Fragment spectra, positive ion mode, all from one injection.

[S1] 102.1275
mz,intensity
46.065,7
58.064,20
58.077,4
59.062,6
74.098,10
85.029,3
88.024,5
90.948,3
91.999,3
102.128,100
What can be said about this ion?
[M+H]+ of C6H15N; best candidate, uncertain: Triethylamine, CCN(CC)CC. A better scan would help confirm this. (p = 0.66). RT 23.2 min.
Chance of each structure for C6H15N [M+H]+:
- Triethylamine, CCN(CC)CC, p=66%
- something else, p=34%
Peak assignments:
- 46.065 C2H8N+ (C4H8 lost)
- 58.064 C3H8N+ (C3H8 lost)
- 102.128 C6H16N+ precursor

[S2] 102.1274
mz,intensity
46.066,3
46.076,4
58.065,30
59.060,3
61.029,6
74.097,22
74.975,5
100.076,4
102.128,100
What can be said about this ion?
[M+H]+ of C6H15N; best candidate, uncertain: Triethylamine, CCN(CC)CC. Class: Organonitrogen compounds. A better scan would help confirm this. (p = 0.66). RT 23.2 min.
Chance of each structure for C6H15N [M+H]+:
- Triethylamine, CCN(CC)CC, p=66%
- something else, p=34%
Peak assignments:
- 46.066 C2H8N+ (C4H8 lost)
- 58.065 C3H8N+ (C3H8 lost)
- 74.097 C4H12N+ (C2H4 lost)
- 102.128 C6H16N+ precursor

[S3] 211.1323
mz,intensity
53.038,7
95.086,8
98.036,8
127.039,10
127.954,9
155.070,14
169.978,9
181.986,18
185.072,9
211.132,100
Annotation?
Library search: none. Formula: undetermined. Precursor loses C4H8 to 155.070. Fragments with one fitting formula: 155.070 C8H11O3+, 95.086 C7H11+, 53.038 C4H5+. RT 23.2 min.

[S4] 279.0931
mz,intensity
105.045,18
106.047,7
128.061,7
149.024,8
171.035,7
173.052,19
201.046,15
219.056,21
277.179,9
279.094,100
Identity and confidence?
Ion formula probably C18H16OP+. RT 23.2 min.

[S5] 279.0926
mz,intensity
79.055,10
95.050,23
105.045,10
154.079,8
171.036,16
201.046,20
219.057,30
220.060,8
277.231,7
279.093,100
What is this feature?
Ion formula probably C18H16OP+. RT 23.2 min.

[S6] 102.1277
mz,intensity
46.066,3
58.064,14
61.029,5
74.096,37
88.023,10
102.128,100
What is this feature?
[M+H]+ of C6H15N; best candidate, uncertain: Triethylamine, CCN(CC)CC. A better scan would help confirm this. (p = 0.66). RT 23.2 min.
Chance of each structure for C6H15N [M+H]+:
- Triethylamine, CCN(CC)CC, p=66%
- something else, p=34%
Peak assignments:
- 46.066 C2H8N+ (C4H8 lost)
- 58.064 C3H8N+ (C3H8 lost)
- 74.096 C4H12N+ (C2H4 lost)
- 102.128 C6H16N+ precursor

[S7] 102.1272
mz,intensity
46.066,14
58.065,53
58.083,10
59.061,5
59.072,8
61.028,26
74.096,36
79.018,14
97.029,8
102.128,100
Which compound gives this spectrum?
[M+H]+ of C6H15N; best candidate, uncertain: Triethylamine, CCN(CC)CC. Class: Organonitrogen compounds. (p = 0.69). RT 23.2 min.
Chance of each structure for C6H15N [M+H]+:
- Triethylamine, CCN(CC)CC, p=69%
- something else, p=31%
Peak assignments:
- 46.066 C2H8N+ (C4H8 lost)
- 58.065 C3H8N+ (C3H8 lost)
- 74.096 C4H12N+ (C2H4 lost)
- 102.128 C6H16N+ precursor

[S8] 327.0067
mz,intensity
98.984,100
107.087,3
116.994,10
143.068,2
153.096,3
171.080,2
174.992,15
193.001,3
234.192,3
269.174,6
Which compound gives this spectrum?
C9H19Cl3O4P+; most likely C9H18Cl3O4P as [M+H]+. No structure assigned. Class: Organic phosphoric acids and derivatives. (p = 0.85). RT 23.3 min.
Chance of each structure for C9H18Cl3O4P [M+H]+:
- Tris(1-chloro-2-propyl)phosphate, CC(CCl)OP(=O)(OC(C)CCl)OC(C)CCl, p=21%
- Tris(2-chloropropyl) phosphate, CC(Cl)COP(=O)(OCC(C)Cl)OCC(C)Cl, p=19%
- something else, p=60%

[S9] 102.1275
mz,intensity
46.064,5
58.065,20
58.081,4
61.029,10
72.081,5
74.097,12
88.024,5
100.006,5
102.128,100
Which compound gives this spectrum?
[M+H]+ of C6H15N; best candidate, uncertain: Triethylamine, CCN(CC)CC. Class: Organonitrogen compounds. A better scan would help confirm this. (p = 0.66). RT 23.3 min.
Chance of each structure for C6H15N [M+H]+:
- Triethylamine, CCN(CC)CC, p=66%
- something else, p=34%
Peak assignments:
- 58.065 C3H8N+ (C3H8 lost)
- 72.081 C4H10N+ (C2H6 lost)
- 74.097 C4H12N+ (C2H4 lost)
- 102.128 C6H16N+ precursor

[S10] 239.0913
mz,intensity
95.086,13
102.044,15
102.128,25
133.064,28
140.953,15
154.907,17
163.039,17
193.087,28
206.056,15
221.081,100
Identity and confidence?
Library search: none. Formula: undetermined. Precursor loses H2O to 221.081, CH2O2 to 193.087. Fragments with one fitting formula: 95.086 C7H11+. RT 23.3 min.

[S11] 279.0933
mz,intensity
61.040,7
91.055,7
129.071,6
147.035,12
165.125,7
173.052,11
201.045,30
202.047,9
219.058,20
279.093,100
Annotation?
Ion formula probably C18H16OP+. RT 23.3 min.

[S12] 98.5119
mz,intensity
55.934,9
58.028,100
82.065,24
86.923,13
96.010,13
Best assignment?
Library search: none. Formula: undetermined. RT 23.3 min.

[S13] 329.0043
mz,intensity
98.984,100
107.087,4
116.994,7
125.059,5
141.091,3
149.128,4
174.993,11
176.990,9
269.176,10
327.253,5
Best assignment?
Ion formula probably C9H19Cl3O4P+. What was isolated is the M+2 isotope of that ion. RT 23.3 min.

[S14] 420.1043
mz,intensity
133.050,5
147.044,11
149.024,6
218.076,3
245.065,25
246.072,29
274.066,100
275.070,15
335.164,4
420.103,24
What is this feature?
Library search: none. Formula: undetermined. RT 23.4 min.

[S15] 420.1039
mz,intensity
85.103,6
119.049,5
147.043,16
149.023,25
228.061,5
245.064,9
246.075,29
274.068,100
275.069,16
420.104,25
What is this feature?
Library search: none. Formula candidates: C19H22N3O4S2+ 0.13. RT 23.4 min.

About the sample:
Species: Stereospermum acuminatissimum
Study design: Dereplication of iridoid-type compounds in an extract of Stereospermum acuminatissimum using GNPS molecular networking.
Data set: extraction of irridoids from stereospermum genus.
Keywords: iridoids
